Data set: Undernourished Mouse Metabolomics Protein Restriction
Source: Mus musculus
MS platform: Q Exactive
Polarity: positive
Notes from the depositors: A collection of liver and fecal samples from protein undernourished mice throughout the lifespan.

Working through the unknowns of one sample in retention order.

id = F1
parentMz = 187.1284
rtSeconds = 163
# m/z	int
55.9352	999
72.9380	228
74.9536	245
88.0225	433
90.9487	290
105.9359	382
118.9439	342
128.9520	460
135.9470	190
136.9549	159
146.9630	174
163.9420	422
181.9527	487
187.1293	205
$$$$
Reads as inorganic or metal-containing ion. Confidence 0.80.

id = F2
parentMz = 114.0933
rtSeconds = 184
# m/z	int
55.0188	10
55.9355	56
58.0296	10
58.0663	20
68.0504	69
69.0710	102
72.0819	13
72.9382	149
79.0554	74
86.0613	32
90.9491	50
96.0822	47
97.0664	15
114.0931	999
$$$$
Neutral losses: H2O to 96.0822, H2O + NH3 to 79.0554, CH3NO to 69.0710, C2H6O to 68.0504. Formula: undetermined. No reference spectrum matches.

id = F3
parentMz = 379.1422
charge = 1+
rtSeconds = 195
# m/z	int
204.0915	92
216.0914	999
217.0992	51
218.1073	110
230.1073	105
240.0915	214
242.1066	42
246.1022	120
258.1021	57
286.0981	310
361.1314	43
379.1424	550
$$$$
Candidate ion formulas, none certain: C19H24ClN2O4+ (88% of fragment height). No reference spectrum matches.

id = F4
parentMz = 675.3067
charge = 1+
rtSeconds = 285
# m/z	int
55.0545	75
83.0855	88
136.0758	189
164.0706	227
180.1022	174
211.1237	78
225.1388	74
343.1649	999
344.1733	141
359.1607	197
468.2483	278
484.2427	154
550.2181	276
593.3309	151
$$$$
By mass alone: 136.0758 C8H10NO+, 83.0855 C6H11+, 55.0545 C4H7+. Often a marker: 136.0758 (tyrosine immonium); isomers are possible. Candidate ion formulas, none certain: C37H47N4O4S2+ (94% of fragment height). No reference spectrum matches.

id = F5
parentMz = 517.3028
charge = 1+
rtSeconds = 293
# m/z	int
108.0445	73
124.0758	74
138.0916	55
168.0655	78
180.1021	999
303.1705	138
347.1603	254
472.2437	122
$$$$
Neutral losses: C2H7N to 472.2437. By mass alone: 168.0655 C8H10NO3+, 138.0916 C8H12NO+, 124.0758 C7H10NO+, 108.0445 C6H6NO+. Candidate ion formulas, none certain: C27H41N4O6+ (82% of fragment height). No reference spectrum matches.

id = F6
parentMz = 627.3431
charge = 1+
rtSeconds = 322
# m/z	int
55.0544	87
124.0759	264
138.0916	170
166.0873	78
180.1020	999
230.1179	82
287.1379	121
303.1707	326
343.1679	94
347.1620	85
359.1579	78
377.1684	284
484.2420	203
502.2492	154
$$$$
By mass alone: 138.0916 C8H12NO+, 124.0759 C7H10NO+, 55.0544 C4H7+. Formula: undetermined. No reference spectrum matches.

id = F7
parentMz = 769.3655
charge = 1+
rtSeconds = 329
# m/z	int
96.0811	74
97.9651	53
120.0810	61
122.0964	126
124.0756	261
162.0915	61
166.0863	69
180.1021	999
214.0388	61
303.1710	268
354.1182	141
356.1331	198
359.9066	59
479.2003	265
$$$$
C39H53N4O12+; most likely C39H52N4O12 as [M+H]+. No structure assigned. Class: Tetrapyrroles and derivatives. Confidence 0.76.
Fragment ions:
356.1331: C16H22NO8+
354.1182: C16H20NO8+
303.1710: C17H23N2O3+
180.1021: C10H14NO2+
166.0863: C9H12NO2+
162.0915: C10H12NO+
124.0756: C7H10NO+
122.0964: C8H12N+
120.0810: C8H10N+
96.0811: C6H10N+

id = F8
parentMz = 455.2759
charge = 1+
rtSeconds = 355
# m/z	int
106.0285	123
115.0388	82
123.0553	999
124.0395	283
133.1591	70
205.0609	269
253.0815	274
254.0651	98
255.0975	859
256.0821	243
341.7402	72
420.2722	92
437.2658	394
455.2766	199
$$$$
Best ion formula, uncertain: C23H39N2O7+. Confidence 0.78.
Fragment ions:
455.2766: C23H39N2O7+ precursor
437.2658: C23H37N2O6+ loss of H2O
256.0821: C11H14NO6+ loss of C12H25NO
255.0975: C11H15N2O5+
254.0651: C11H12NO6+
253.0815: C11H13N2O5+
205.0609: C10H9N2O3+
124.0395: C6H6NO2+
123.0553: C6H7N2O+
115.0388: C5H7O3+
106.0285: C6H4NO+

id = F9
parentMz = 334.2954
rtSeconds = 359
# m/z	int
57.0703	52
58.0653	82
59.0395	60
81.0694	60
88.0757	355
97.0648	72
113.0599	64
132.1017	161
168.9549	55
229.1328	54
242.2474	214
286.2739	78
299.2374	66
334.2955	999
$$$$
Best ion formula, uncertain: C18H40NO4+. Confidence 0.76.
Fragment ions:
334.2955: C18H40NO4+ precursor
286.2739: C17H36NO2+ loss of CH4O2
242.2474: C15H32NO+ loss of C3H8O3
132.1017: C6H14NO2+
113.0599: C6H9O2+
97.0648: C6H9O+
88.0757: C4H10NO+
81.0694: C6H9+
58.0653: C3H8N+
57.0703: C4H9+

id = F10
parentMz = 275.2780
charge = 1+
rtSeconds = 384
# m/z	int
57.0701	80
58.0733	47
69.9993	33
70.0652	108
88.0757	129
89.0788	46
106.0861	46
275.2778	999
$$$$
Best ion formula, uncertain: C16H36NO2+. The selected precursor is its M+1 isotope peak. Confidence 0.74.

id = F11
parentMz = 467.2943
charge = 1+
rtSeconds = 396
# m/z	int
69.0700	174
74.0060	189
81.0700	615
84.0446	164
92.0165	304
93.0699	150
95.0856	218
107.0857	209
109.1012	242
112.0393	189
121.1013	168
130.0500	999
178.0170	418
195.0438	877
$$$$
Best ion formula, uncertain: C25H43N2O4S+. Confidence 0.84.
Fragment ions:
178.0170: C5H8NO4S+
130.0500: C5H8NO3+
121.1013: C9H13+
112.0393: C5H6NO2+
109.1012: C8H13+
107.0857: C8H11+
95.0856: C7H11+
93.0699: C7H9+
92.0165: C2H6NOS+
84.0446: C4H6NO+
81.0700: C6H9+
74.0060: C2H4NS+
69.0700: C5H9+

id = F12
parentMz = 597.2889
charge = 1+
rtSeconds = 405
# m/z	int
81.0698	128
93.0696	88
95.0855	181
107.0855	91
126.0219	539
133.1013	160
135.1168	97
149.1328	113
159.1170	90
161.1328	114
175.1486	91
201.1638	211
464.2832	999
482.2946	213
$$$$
Ion formula C26H49N2O9S2+; adduct and structure open. Class: Steroids and steroid derivatives. Confidence 0.99.
Fragment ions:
201.1638: C15H21+
175.1486: C13H19+
161.1328: C12H17+
159.1170: C12H15+
149.1328: C11H17+
135.1168: C10H15+
133.1013: C10H13+
126.0219: C2H8NO3S+
107.0855: C8H11+
95.0855: C7H11+
93.0696: C7H9+
81.0698: C6H9+
